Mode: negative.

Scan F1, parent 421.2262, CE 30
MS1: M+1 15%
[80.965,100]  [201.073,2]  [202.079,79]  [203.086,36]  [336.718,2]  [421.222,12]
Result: [M-H]- of C20H38O7S; probably Docusate, CCCCC(CC)COC(=O)CC(C(=O)OCC(CC)CCCC)S(=O)(=O)O or a near isomer. Likely class: Fatty Acyls. Confidence 0.80. Observed at 556 s.
Peak assignments: 80.965 HO3S- | 421.222 precursor
Chance of each structure for C20H38O7S [M-H]-: Docusate, CCCCC(CC)COC(=O)CC(C(=O)OCC(CC)CCCC)S(=O)(=O)O: 0.29 | 1,4-dioctoxy-1,4-dioxobutane-2-sulfonic acid, CCCCCCCCOC(=O)CC(C(=O)OCCCCCCCC)S(=O)(=O)O: 0.06 | 1,4-di(octan-4-yloxy)-1,4-dioxobutane-2-sulfonic acid, CCCCC(CCC)OC(=O)CC(C(=O)OC(CCC)CCCC)S(=O)(=O)O: 0.05 | 2,3-bis(2-ethylhexyl)-2-sulfobutanedioic acid, CCCCC(CC)CC(C(=O)O)C(CC(CC)CCCC)(C(=O)O)S(=O)(=O)O: 0.04 | 1,4-di(octan-3-yloxy)-1,4-dioxobutane-2-sulfonic acid, CCCCCC(CC)OC(=O)CC(C(=O)OC(CC)CCCCC)S(=O)(=O)O: 0.04 | other: 0.52

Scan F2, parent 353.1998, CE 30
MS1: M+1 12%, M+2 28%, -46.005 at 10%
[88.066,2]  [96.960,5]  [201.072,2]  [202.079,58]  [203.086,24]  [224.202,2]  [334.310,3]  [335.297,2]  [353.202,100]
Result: Likely copper adduct ion: CuC16H36NO3-. Confidence 0.57. Observed at 557 s.

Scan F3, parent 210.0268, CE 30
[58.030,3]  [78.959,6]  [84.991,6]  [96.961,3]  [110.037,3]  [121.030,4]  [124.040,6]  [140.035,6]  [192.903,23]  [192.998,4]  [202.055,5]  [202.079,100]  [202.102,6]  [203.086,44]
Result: Small ions: 140.035 C6H6NO3-. Formula: undetermined. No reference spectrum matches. Observed at 560 s.

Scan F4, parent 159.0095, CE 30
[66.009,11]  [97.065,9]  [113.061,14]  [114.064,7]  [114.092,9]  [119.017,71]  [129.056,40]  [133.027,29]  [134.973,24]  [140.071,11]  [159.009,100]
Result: Formula: undetermined. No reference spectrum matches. The spectrum may be mixed. Observed at 561 s.

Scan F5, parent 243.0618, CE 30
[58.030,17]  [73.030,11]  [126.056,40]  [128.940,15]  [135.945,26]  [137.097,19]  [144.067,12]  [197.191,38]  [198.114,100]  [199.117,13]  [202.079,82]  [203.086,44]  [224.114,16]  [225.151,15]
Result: Small ions: 144.067 C6H10NO3-, 126.056 C6H8NO2-, 73.030 C3H5O2-, 58.030 C2H4NO-. Formula: undetermined. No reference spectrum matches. Observed at 563 s.

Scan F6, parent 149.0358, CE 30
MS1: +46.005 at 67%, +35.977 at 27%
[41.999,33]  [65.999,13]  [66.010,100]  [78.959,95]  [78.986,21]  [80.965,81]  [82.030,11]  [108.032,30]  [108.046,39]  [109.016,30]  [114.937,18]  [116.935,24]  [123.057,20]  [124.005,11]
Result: Small ions: 82.030 C4H4NO-. Formula: undetermined. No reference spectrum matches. Observed at 563 s.

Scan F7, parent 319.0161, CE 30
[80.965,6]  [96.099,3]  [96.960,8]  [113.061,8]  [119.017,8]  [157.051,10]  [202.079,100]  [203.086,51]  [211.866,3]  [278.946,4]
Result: Small ions: 113.061 C6H9O2-. Formula: undetermined. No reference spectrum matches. Observed at 563 s.

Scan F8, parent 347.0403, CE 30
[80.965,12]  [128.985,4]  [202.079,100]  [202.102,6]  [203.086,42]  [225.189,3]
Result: Candidate ion formulas, none certain: C16H16BrN2O2- (score 0.32, explains 63%). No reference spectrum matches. Observed at 564 s.

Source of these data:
Mass spectrometer: Thermo Orbitrap Exploris 120
Preparation in this study: Cells scraped in cold 80% methanol, sonicated, dried under nitrogen, reconstituted; HILIC (BEH Amide) negative-mode Orbitrap Exploris 120, m/z 70-1050, MS2 HCD; pooled QC injected every 10 runs.
Run type: pooled QC
Run details: chromatography: HILIC; ACQUITY UPLC BEH Amide (150 x 2.1 mm, 1.7 μm); material: Tumor cells
Study: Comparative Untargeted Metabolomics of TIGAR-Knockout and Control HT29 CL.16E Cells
